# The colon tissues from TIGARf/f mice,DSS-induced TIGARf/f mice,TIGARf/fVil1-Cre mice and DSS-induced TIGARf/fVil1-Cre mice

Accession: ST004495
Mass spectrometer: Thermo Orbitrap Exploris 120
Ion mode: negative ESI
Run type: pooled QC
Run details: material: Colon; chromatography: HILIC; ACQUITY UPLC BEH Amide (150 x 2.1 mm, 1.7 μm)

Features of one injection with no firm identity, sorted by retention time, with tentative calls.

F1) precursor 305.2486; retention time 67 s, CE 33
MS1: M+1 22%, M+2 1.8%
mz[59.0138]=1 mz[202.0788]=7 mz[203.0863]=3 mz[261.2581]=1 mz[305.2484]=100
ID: The ion is C20H33O2-.

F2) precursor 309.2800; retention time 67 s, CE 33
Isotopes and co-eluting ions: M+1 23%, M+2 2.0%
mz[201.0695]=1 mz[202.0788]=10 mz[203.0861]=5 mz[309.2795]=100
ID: Likely formula C20H38O2 ([M-H]-, ion C20H37O2-).

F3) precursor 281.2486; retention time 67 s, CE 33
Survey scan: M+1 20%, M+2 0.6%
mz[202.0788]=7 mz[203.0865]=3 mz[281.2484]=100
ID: The ion is C18H33O2-.

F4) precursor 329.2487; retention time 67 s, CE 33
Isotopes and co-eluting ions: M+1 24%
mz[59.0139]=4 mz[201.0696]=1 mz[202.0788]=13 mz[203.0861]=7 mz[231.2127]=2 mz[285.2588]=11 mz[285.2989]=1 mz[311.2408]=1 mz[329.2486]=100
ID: The ion is C22H33O2-.

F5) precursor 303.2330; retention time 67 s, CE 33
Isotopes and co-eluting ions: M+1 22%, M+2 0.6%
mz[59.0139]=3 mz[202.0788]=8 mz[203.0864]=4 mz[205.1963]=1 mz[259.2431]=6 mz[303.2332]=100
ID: The ion is C20H31O2-.

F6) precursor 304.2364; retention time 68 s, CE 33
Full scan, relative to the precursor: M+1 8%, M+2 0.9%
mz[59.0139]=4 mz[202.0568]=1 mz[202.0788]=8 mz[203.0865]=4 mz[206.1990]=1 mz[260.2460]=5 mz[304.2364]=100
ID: Best ion formula, uncertain: C20H31O2-. The selected precursor is its M+1 isotope peak.

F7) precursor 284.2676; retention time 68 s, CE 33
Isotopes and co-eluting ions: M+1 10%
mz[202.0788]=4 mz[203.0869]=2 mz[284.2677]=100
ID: The ion is C18H35O2-. The selected precursor is its M+1 isotope peak.

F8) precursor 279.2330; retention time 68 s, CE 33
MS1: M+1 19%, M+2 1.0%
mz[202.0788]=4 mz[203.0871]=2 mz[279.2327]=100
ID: Best ion formula, uncertain: C18H31O2-.

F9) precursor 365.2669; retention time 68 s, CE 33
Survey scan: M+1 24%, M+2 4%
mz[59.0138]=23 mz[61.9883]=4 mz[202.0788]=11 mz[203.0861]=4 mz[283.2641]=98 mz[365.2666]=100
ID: Small ions: 59.0138 C2H3O2-. Ranked ion formulas (unconfirmed): C20H36F3O2- 0.12.

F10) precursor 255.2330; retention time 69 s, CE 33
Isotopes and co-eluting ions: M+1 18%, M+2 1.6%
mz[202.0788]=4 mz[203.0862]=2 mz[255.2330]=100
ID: Likely formula C16H32O2 ([M-H]-, ion C16H31O2-).

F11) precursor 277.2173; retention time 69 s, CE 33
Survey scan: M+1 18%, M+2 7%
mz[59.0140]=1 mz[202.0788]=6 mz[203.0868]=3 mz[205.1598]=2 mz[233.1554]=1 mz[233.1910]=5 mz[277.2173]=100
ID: Likely formula C18H30O2 ([M-H]-, ion C18H29O2-).
Peaks: 59.0140 C2H3O2-; 205.1598 C14H21O-; 233.1554 C15H21O2-; 233.1910 C16H25O-; 277.2173 C18H29O2- precursor

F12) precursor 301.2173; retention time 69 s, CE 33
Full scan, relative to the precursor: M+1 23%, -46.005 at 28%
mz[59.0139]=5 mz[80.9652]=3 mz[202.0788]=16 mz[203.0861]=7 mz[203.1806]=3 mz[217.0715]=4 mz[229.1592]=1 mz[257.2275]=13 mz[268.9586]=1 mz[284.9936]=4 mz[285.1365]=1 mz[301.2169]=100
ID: The ion is C20H29O2-.

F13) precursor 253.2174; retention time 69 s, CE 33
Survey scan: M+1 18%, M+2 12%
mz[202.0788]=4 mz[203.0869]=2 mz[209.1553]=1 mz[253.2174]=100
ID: Likely formula C16H30O2 ([M-H]-, ion C16H29O2-).

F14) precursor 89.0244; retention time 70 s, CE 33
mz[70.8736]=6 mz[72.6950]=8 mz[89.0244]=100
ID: The ion is C3H5O3-. A better scan would help confirm this.

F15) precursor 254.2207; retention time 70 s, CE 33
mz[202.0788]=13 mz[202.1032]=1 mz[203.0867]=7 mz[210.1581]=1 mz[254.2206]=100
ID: Best ion formula, uncertain: C16H29O2-. The selected precursor is its M+1 isotope peak.

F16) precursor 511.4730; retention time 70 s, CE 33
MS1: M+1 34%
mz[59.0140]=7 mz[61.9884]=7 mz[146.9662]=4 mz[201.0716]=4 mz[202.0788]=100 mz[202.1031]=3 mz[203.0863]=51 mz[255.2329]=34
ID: The ion is C32H63O4-.
